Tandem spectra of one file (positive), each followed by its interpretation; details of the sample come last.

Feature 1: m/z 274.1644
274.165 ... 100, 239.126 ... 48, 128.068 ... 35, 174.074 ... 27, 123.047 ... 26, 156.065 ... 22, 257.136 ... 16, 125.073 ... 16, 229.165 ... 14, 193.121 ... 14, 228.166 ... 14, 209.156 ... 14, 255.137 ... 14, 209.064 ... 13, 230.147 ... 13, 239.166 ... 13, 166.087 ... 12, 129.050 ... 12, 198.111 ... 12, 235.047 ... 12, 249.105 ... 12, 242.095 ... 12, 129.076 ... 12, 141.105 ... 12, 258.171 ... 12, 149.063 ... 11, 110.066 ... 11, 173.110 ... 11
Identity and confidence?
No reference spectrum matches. No formula scored well. Losses from the precursor: NH3 to 257.136, H2O + NH3 to 239.126. Retention 2.2 min.

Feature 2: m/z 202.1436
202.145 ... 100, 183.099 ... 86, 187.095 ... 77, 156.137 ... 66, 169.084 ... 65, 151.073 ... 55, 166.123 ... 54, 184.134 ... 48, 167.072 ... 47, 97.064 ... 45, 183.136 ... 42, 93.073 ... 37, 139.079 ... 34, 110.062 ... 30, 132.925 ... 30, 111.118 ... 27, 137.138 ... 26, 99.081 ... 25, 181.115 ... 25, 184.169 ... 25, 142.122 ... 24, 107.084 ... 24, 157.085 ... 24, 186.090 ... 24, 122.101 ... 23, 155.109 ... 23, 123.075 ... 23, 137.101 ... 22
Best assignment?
Ion formula probably C10H20NO3+. Much of the strong signal is not assigned to this ion. Retention 2.1 min.

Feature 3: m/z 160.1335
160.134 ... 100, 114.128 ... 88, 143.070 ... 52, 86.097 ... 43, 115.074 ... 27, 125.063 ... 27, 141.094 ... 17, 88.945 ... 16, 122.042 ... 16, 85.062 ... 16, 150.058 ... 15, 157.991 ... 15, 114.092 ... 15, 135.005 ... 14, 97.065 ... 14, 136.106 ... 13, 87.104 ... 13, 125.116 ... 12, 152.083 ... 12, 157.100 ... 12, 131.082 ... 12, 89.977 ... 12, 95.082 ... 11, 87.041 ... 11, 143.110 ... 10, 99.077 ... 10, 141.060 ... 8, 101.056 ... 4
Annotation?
Composition C8H18NO2+; not identified further. Retention 2.2 min.

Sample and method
Sample origin: Homo sapiens
MS platform: maXis
Preparation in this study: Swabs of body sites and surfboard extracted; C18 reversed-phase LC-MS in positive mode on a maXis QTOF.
Run details: method: C18 reversed phase, positive mode, maXis; material: skin swab: Mouth
Study: Surferbiome Ireland
Accession: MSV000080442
